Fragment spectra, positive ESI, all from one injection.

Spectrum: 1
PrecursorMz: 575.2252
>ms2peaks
261.0827 ... 34
261.1115 ... 64
262.1085 ... 22
262.9955 ... 29
337.1041 ... 100
338.1136 ... 38
365.1416 ... 89 "C22H21O5+"
366.1400 ... 36
557.3853 ... 15
573.3903 ... 26
Annotation: Likely formula C31H36O9 ([M+Na]+, ion C31H36NaO9+). This scan alone may not settle the call. Eluted at 7.5 min.

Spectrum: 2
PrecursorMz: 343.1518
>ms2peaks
105.0352 ... 24 "C7H5O+"
149.1145 ... 5
163.0765 ... 100 "C10H11O2+ loss of C10H12O3"
163.1426 ... 6
164.0811 ... 13
209.0747 ... 5
225.1746 ... 5
271.1444 ... 4
275.2616 ... 4
341.2967 ... 6
Annotation: Tentatively Di(propylene glycol) dibenzoate, CC(COCC(C)OC(=O)c1ccccc1)OC(=O)c1ccccc1 (C20H22O5, [M+H]+). This scan alone may not settle the call. Eluted at 7.6 min.
Possible structures for C20H22O5 [M+H]+ (probability): 53% Di(propylene glycol) dibenzoate, CC(COCC(C)OC(=O)c1ccccc1)OC(=O)c1ccccc1 | 18% 2-(2-benzoyloxypropoxy)propyl benzoate, CC(COC(=O)c1ccccc1)OCC(C)OC(=O)c1ccccc1 | 7% 3-(3-benzoyloxypropoxy)propyl benzoate, O=C(OCCCOCCCOC(=O)c1ccccc1)c1ccccc1 | 22% other

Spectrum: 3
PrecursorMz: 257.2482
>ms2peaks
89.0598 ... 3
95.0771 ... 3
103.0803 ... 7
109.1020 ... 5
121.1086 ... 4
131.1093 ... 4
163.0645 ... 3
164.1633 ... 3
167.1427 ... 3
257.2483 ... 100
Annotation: Best ion formula, uncertain: C16H33O2+. Eluted at 7.6 min.

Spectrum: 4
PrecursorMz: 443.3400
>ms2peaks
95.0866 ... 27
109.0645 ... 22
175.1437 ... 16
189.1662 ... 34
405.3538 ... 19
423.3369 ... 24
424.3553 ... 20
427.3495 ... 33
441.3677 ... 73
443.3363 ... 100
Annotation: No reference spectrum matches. No formula scored well. Losses from the precursor: HF to 423.3369. Small ions: 95.0866 C7H11+. Eluted at 7.5 min.

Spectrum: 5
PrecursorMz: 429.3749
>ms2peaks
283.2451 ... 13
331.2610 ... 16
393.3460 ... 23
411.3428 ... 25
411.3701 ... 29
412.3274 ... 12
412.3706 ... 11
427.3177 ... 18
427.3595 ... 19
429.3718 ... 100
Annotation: Best ion formula, uncertain: C29H49O2+. This scan alone may not settle the call. Eluted at 7.6 min.

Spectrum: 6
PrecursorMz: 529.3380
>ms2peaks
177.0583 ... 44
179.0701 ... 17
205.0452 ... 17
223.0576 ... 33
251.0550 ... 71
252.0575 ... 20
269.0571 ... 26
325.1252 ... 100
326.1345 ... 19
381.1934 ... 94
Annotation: Best ion formula, uncertain: C28H49O9+. Much of the strong signal is not assigned to this ion. Eluted at 7.6 min.

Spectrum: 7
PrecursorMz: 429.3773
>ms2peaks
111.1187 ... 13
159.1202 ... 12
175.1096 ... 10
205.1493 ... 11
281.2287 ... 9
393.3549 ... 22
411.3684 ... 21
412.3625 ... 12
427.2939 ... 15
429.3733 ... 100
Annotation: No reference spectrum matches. No formula scored well. Losses from the precursor: H2O to 411.3684, 2 H2O to 393.3549. Eluted at 7.5 min.

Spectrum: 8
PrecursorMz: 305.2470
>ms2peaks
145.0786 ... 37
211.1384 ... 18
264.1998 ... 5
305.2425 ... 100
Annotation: Ion formula C18H34NaO2+; adduct and structure open. Another ion of the same compound would help confirm this. Eluted at 7.7 min.

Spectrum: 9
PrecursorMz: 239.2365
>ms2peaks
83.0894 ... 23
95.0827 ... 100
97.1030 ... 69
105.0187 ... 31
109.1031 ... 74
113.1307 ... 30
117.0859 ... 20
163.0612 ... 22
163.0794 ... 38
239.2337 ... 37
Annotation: Ion formula C16H31O+; adduct and structure open. This scan alone may not settle the call. Much of the strong signal is not assigned to this ion. Eluted at 7.6 min.

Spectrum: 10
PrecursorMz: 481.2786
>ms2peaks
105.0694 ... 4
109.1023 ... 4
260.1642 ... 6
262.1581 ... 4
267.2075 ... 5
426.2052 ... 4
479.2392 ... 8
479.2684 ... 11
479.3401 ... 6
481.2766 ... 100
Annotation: Best ion formula, uncertain: C24H42NaO8+. Another ion of the same compound would help confirm this. Eluted at 7.5 min.

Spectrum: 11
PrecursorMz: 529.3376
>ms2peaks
177.0569 ... 22
179.0714 ... 22 "C10H11O3+"
207.0671 ... 23 "C11H11O4+"
223.0607 ... 50 "C11H11O5+"
251.0569 ... 86 "C12H11O6+"
269.0632 ... 32 "C12H13O7+"
325.1262 ... 68
381.1908 ... 100
382.1949 ... 25
455.2671 ... 17 "C24H39O8+ loss of C4H10O"
Annotation: Best ion formula, uncertain: C28H49O9+. Eluted at 7.6 min.

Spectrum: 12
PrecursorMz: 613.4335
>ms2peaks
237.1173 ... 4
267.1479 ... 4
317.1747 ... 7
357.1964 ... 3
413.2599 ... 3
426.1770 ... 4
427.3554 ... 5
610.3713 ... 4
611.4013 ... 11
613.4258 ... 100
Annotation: Best ion formula, uncertain: C32H62NaO9+. Another ion of the same compound would help confirm this. Eluted at 7.7 min.

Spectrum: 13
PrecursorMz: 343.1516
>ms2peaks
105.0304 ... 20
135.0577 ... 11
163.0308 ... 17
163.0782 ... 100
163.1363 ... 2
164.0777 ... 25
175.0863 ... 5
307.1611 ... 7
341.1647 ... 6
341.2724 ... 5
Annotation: Best ion formula, uncertain: C20H23O5+. This scan alone may not settle the call. Much of the strong signal is not assigned to this ion. Eluted at 7.6 min.

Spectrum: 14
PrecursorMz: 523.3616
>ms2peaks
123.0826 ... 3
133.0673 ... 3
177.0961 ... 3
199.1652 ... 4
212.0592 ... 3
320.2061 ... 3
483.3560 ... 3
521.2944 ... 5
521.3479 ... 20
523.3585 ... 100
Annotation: Ion formula C28H52NaO7+; adduct and structure open. Another ion of the same compound would help confirm this. Eluted at 7.8 min.

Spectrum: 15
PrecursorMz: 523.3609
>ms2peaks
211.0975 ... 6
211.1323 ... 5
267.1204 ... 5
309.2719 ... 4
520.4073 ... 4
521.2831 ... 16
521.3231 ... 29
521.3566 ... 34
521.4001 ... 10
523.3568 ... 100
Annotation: Ion formula C28H52NaO7+; adduct and structure open. Another ion of the same compound would help confirm this. Eluted at 7.7 min.

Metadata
Source given for the study: environmental samples
Instrument: maXis
Method: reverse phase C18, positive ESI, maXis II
Setting: semi-arid steppe facility
Material: soil swab near human cadaver
Treatment: cadaver decomposition
Data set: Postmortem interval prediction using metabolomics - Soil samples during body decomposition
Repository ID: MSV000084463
